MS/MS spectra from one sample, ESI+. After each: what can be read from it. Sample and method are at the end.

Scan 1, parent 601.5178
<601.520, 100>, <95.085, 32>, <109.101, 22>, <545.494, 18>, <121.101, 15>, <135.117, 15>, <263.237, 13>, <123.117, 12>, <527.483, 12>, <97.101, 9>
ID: Ion formula probably C39H69O4+. tR 1355 s.
Peaks:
  601.520 C39H69O4+ (precursor)
  545.494 C36H65O3+
  527.483 C36H63O2+
  263.237 C18H31O+
  135.117 C10H15+
  123.117 C9H15+
  121.101 C9H13+
  109.101 C8H13+
  97.101 C7H13+
  95.085 C7H11+

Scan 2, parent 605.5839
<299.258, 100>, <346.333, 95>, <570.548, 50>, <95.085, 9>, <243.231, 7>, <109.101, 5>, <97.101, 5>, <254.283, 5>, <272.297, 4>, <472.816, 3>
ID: Precursor loses H2O + NH3 to 570.548. Small ions: 109.101 C8H13+, 97.101 C7H13+, 95.085 C7H11+. tR 1358 s.

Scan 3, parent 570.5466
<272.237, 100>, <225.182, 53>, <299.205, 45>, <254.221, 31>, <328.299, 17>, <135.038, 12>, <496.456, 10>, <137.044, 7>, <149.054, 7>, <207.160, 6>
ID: Ion formula probably C35H72NO4+. A better scan would help confirm this. tR 1359 s.

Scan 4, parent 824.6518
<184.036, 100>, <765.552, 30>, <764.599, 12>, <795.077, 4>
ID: The ion is C48H91NO7P+. A better scan would help confirm this. tR 1361 s.

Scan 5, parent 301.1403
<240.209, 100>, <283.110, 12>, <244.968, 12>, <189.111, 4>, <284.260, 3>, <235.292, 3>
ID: Ion formula probably C16H22NaO4+. A better scan would help confirm this. Much of the strong signal is not assigned to this ion. tR 1374 s.

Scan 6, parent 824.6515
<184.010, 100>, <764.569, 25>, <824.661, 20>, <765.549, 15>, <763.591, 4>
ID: Ion formula probably C48H91NO7P+. A better scan would help confirm this. Much of the strong signal is not assigned to this ion. tR 1378 s.

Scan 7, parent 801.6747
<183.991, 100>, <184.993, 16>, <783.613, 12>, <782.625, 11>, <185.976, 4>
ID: A weak lead: SM 41:2;O2, C46H91N2O6P, [M+H]+. What was isolated is the M+2 isotope of that ion. tR 1380 s.

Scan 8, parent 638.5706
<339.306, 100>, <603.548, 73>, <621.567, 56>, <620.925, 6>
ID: Ion formula probably C39H76NO5+. A better scan would help confirm this. tR 1399 s.
Peaks:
  339.306 C25H39+

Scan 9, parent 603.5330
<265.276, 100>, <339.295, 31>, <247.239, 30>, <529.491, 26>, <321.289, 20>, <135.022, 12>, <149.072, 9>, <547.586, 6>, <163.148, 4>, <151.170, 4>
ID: Ion formula probably C39H71O4+. Much of the strong signal is not assigned to this ion. tR 1400 s.

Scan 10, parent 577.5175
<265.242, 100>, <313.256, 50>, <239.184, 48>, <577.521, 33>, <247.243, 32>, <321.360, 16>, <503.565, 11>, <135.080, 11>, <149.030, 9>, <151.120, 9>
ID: Ion formula probably C37H69O4+. A better scan would help confirm this. Much of the strong signal is not assigned to this ion. tR 1404 s.

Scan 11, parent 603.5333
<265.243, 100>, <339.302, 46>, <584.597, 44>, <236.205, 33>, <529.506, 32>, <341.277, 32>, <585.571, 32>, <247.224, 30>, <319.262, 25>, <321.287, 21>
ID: Ion formula probably C39H71O4+. A better scan would help confirm this. Much of the strong signal is not assigned to this ion. tR 1408 s.

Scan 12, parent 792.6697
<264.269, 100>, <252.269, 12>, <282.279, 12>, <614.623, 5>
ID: Probably HexCer 42:2;O2, C48H91NO8, as [M+H-H2O]+. tR 1410 s.
Peaks:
  614.623 C42H80NO+
  282.279 C18H36NO+
  264.269 C18H34N+
  252.269 C17H34N+

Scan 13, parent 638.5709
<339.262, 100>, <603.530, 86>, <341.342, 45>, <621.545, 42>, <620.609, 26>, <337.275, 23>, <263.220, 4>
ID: Ion formula probably C39H76NO5+. A better scan would help confirm this. tR 1417 s.

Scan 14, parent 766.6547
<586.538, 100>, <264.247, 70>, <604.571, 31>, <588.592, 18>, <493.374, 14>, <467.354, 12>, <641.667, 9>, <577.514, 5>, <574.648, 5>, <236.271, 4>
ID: The ion is C46H88NO7+. A better scan would help confirm this. tR 1420 s.

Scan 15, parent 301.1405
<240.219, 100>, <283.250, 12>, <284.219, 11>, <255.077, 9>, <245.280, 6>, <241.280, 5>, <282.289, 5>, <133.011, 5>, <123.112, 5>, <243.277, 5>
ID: The ion is C16H22NaO4+. Another ion of the same compound would help confirm this. Much of the strong signal is not assigned to this ion. tR 1431 s.

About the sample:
MS platform: LTQ Velos ETD
Method: LC-MS/MS lipidomics positive mode
Run type: pooled QC
Dataset: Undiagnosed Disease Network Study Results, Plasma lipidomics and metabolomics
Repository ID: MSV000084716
